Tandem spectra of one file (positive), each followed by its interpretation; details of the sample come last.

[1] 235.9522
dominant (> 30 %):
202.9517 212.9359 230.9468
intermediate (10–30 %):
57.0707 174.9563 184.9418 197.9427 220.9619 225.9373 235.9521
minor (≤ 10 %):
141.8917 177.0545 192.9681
Reads as inorganic or metal-containing ion. Observed at 0.5 min.

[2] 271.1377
dominant (> 30 %):
169.0586 [C5H10N2NaO3+] 254.1113 [C9H17N3NaO4+] 271.1367 [C9H20N4NaO4+ precursor]
intermediate (10–30 %):
82.0266 [C2H5NNaO+]
minor (≤ 10 %):
81.0699 [C6H9+] 95.0861 [C7H11+] 127.0478 [C3H8N2NaO2+] 167.0786 183.1371 184.1050 [C6H15N3NaO2+] 185.0761 203.8815 237.8986 247.8844
Likely Negamycin, CN(CC(=O)O)NC(=O)CC(N)CC(O)CN (C9H20N4O4, [M+Na]+). Observed at 0.6 min.
Structure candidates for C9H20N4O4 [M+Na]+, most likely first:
  Negamycin, CN(CC(=O)O)NC(=O)CC(N)CC(O)CN, p=72%
  other, p=28%

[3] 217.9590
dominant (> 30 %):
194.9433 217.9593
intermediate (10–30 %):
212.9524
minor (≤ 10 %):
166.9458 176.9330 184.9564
Reads as inorganic or metal-containing ion. Observed at 0.6 min.

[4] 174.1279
dominant (> 30 %):
174.1278 [C12H16N+ precursor]
intermediate (10–30 %):
132.0809 [C9H10N+]
minor (≤ 10 %):
57.0704 [C4H9+] 90.9482 106.0653 [C7H8N+] 108.9583 118.0655 [C8H8N+] 144.0810 [C10H10N+] 145.0884 [C10H11N+•] 146.0602 146.0794 146.0961 [C10H12N+] 158.0966 [C11H12N+] 159.1042 [C11H13N+•]
[M+H]+ of C12H15N; probably 2,2,4-Trimethyl-1,2-dihydroquinoline, CC1=CC(C)(C)Nc2ccccc21 or a near isomer. Likely class: Quinolines and derivatives. Observed at 0.6 min.
Structure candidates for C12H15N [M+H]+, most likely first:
  2,2,4-Trimethyl-1,2-dihydroquinoline, CC1=CC(C)(C)Nc2ccccc21, p=42%
  other, p=58%

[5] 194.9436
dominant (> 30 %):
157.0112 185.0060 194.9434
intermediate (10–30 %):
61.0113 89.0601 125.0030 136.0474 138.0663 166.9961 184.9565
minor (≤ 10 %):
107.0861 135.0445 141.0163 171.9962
No confident formula. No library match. Observed at 0.6 min.

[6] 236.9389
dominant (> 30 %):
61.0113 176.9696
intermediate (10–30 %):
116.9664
Reads as inorganic or metal-containing ion. Observed at 0.6 min.

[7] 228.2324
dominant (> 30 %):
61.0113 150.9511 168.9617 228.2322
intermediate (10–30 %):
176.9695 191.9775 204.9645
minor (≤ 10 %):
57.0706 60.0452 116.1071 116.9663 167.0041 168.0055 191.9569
Tentative composition C14H30NO+. This scan alone may not settle the call. Some main peaks are unassigned, so the spectrum may be mixed. Observed at 0.6 min.

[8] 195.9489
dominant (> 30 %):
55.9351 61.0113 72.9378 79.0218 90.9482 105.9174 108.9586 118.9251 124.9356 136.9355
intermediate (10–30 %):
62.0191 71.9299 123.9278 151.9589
Reads as inorganic or metal-containing ion. Observed at 0.7 min.

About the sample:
Acquired on: Q Exactive HF
Preparation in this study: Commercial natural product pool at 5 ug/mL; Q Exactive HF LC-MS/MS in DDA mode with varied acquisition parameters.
Dose: 5 ug/mL
Material: commercial natural products pool
Method: DDA, AGC target 5E6
Data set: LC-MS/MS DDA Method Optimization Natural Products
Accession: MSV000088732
